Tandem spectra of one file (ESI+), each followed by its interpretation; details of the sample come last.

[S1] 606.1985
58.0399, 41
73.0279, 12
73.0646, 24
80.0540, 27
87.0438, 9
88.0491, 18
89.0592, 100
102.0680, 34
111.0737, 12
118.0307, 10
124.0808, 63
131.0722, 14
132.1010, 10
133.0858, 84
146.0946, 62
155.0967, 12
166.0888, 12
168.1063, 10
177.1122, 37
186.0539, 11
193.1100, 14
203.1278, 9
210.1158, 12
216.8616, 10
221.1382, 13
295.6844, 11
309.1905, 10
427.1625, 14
Small ions: 89.0592 C4H9O2+, 87.0438 C4H7O2+, 73.0279 C3H5O2+. Commonly read as 89.0592 (polyethylene glycol unit), though other structures fit. Formula: undetermined. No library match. RT = 751 s

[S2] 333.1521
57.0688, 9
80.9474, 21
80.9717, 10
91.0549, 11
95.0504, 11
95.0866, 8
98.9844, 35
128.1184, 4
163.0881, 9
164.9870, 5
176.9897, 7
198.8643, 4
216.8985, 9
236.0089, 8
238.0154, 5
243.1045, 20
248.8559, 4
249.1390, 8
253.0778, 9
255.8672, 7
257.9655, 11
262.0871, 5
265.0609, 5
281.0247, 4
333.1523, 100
Small ions: 95.0866 C7H11+, 91.0549 C7H7+. Commonly read as 91.0549 (benzyl or tropylium), though other structures fit. Formula: undetermined. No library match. RT = 819 s

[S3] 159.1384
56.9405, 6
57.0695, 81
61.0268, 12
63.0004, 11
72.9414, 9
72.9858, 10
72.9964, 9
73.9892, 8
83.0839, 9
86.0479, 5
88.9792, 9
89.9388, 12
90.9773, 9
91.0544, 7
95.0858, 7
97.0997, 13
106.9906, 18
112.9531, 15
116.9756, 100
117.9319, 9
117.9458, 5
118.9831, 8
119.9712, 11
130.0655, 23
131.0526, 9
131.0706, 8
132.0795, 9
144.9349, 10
Composition C9H19O2+; not identified further. This scan alone may not settle the call. Much of the strong signal is not assigned to this ion. RT = 788 s

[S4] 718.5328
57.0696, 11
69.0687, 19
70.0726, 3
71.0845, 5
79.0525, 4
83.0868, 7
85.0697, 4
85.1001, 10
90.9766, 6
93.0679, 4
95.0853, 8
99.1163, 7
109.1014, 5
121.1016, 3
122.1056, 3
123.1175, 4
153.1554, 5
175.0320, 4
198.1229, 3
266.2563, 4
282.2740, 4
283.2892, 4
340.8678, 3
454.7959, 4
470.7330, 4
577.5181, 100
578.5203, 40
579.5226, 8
Tentative composition C39H77NO8P+. This scan alone may not settle the call. RT = 880 s.
Assigned peaks: 57.0696 C4H9+; 95.0853 C7H11+; 99.1163 C7H15+; 109.1014 C8H13+; 577.5181 C37H69O4+ loss of C2H8NO4P

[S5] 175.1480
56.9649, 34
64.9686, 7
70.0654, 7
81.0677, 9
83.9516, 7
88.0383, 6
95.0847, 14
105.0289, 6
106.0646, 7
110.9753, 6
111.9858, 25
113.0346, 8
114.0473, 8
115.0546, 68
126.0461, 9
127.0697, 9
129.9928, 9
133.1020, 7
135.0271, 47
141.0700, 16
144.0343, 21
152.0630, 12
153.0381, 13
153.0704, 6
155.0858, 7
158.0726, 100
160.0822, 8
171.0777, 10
Tentative composition C13H19+. Possibly formed in the source. Much of the strong signal is not assigned to this ion. RT = 760 s

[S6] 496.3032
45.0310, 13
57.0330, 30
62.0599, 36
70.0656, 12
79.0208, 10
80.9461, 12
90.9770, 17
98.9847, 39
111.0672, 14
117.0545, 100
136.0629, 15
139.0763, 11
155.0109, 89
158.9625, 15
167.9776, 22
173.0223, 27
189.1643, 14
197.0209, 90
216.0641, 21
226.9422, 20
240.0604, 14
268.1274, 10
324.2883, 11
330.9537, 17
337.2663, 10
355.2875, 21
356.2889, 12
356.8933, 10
Tentative composition C23H47NO8P+. Likely class: Glycerophospholipids. RT = 920 s.
Assigned peaks: 57.0330 C3H5O+; 62.0599 C2H8NO+; 70.0656 C4H8N+; 98.9847 H4O4P+; 117.0545 C5H9O3+; 139.0763 C8H11O2+; 155.0109 C3H8O5P+; 189.1643 C14H21+; 197.0209 C5H10O6P+; 216.0641 C5H15NO6P+; 324.2883 C20H38NO2+ loss of C3H9O6P

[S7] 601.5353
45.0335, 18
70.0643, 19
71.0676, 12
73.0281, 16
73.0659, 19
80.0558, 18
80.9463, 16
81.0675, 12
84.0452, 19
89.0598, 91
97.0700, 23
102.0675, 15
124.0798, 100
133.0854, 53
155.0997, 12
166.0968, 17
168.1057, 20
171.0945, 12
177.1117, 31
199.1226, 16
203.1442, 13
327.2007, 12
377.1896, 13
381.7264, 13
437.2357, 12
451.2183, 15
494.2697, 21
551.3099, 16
Small ions: 166.0968 C8H12N3O+, 89.0598 C4H9O2+, 84.0452 C4H6NO+, 73.0281 C3H5O2+, 70.0643 C4H8N+, 45.0335 C2H5O+. Commonly read as 89.0598 (polyethylene glycol unit), 84.0452 (glutamate or glutamine fragment), 70.0643 (proline immonium), though other structures fit. Formula: undetermined. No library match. RT = 752 s

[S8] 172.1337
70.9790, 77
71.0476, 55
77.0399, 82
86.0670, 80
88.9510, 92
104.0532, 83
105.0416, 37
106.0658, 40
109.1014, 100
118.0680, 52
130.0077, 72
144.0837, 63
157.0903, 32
Tentative composition C9H18NO2+. Much of the strong signal is not assigned to this ion. RT = 958 s

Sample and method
Organism or sample type: Pseudomonas aeruginosa
Mass spectrometer: timsTOF Pro
Preparation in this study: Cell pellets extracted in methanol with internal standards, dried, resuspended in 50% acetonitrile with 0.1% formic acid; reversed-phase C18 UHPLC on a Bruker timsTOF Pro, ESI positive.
Strain: isolate MHH17767
Medium: LB medium
Time: grown to OD600 about 2
Material: bacterial cell pellet
Method: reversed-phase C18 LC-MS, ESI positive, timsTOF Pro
Extract: methanol
Title: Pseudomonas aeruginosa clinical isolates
Keywords: Pseudomonas aeruginosa
